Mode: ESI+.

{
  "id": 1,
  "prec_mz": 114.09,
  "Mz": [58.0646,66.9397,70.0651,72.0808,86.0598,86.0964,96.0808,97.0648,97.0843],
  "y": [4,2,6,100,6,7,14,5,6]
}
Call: Unknown. Retention 18.4 min.

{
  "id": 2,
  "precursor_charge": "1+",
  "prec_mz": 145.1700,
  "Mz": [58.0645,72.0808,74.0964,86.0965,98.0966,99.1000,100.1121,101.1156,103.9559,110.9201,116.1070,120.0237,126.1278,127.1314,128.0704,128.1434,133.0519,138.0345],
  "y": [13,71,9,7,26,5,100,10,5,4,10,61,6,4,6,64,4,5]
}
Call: Not annotated. Retention 18.5 min.

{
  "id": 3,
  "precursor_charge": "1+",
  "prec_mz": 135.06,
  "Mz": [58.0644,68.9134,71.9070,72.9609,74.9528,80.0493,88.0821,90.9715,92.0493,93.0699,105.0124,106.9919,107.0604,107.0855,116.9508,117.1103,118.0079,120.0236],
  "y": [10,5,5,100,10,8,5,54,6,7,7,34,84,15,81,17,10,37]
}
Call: Unassigned. Retention 18.5 min.

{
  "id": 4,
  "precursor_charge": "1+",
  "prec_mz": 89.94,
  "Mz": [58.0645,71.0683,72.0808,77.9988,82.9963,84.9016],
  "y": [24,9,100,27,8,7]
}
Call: No confident match or formula. Retention 18.6 min.

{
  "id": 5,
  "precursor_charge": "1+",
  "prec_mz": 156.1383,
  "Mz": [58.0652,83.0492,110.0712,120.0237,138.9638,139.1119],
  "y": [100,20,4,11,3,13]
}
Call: No annotation. Retention 18.7 min.

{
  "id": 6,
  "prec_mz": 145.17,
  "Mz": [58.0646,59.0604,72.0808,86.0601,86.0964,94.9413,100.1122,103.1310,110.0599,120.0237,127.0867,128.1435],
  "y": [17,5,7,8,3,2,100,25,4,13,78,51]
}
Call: No annotation. Retention 19.0 min.

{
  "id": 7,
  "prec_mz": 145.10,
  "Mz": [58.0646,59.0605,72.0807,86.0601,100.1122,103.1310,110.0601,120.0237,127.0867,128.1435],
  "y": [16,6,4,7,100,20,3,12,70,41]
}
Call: Unknown. Retention 19.0 min.

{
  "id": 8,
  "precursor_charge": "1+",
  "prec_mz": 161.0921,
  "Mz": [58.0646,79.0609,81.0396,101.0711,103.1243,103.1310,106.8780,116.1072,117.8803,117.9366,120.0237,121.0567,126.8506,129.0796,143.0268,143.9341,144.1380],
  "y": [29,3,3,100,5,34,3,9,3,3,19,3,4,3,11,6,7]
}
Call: No confident match or formula. Retention 19.1 min.

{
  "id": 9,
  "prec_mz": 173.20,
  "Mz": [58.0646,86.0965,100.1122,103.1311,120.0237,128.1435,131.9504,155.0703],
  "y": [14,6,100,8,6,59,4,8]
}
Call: Unknown. Retention 19.1 min.

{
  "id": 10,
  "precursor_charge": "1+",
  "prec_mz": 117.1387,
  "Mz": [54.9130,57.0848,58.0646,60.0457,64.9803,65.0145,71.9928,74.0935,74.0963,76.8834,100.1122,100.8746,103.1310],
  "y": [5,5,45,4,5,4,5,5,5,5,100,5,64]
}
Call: No annotation. Retention 19.4 min.

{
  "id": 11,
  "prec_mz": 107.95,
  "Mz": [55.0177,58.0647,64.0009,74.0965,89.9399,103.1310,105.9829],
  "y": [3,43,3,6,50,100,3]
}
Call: Unassigned. Retention 19.4 min.

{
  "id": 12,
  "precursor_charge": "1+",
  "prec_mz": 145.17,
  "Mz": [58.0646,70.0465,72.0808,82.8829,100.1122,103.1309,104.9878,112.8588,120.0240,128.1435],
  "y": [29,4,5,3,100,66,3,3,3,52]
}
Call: Unknown. Retention 19.6 min.

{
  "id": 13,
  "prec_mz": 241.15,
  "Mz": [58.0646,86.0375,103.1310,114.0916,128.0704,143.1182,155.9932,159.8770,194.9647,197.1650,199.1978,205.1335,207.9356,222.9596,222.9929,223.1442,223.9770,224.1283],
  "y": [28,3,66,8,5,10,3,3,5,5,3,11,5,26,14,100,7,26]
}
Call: No annotation. Retention 19.6 min.

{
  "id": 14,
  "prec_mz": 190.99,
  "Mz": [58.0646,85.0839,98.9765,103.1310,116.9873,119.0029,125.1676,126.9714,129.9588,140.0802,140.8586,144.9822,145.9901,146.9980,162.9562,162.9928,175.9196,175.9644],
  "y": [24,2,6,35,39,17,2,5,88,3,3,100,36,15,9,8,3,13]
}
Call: Likely inorganic or metal-containing ion. Estimated probability 0.80. Retention 19.7 min.

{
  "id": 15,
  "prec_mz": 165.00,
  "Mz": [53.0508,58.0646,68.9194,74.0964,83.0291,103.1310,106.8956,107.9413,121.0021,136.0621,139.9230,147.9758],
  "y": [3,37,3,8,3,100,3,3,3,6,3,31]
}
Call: Unassigned. Retention 19.7 min.

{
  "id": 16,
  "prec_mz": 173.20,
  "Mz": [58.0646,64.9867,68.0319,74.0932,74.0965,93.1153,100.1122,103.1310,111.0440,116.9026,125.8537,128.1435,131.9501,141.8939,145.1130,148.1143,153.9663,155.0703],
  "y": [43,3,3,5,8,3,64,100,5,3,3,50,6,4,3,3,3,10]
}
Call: Unassigned. Retention 19.7 min.

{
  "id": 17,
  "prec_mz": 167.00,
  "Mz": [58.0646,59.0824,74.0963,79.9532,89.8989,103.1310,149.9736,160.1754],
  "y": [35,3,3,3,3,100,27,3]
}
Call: Not annotated. Retention 19.7 min.

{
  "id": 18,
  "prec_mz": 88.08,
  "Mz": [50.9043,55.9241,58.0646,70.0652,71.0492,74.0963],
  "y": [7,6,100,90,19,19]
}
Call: Unassigned. Retention 19.8 min.

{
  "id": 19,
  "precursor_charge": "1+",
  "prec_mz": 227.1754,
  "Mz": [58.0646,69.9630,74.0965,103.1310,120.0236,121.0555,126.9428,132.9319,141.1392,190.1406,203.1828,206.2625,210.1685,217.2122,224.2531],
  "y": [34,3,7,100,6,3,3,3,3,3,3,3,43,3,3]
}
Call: Unknown. Retention 19.8 min.

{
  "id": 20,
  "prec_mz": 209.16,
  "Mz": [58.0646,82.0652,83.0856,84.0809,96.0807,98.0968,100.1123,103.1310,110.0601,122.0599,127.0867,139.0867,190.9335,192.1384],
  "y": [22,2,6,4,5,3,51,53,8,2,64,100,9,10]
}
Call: Unknown. Retention 19.8 min.

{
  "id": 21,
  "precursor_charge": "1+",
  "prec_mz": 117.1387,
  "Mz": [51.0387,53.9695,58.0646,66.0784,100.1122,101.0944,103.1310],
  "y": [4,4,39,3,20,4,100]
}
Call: Unassigned. Retention 19.9 min.

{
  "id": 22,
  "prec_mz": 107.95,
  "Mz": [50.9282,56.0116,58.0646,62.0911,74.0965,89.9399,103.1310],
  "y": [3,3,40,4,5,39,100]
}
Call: No annotation. Retention 20.0 min.

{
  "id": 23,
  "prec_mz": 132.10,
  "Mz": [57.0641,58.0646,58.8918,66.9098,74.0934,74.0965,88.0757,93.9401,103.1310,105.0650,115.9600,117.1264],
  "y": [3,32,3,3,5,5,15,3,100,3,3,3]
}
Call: No annotation. Retention 20.0 min.

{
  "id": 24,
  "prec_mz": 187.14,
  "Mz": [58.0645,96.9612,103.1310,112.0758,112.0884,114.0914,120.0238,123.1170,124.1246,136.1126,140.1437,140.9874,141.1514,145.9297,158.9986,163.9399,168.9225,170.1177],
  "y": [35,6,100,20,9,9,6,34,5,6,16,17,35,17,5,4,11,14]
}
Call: No confident match or formula. Retention 20.2 min.

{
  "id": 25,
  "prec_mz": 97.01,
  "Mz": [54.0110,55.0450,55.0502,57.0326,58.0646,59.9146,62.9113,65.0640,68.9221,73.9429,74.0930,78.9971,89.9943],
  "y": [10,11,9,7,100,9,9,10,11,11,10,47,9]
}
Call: No confident match or formula. Retention 20.3 min.

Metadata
Source given for the study: environmental samples
Instrument: LTQ Orbitrap Velos Pro
Material: stream water
Microcosm type: biotic
Treatment: DBNPA biocide
Time: day 14
Health: hydraulic fracturing unimpacted
Setting: West Elk stream
Project: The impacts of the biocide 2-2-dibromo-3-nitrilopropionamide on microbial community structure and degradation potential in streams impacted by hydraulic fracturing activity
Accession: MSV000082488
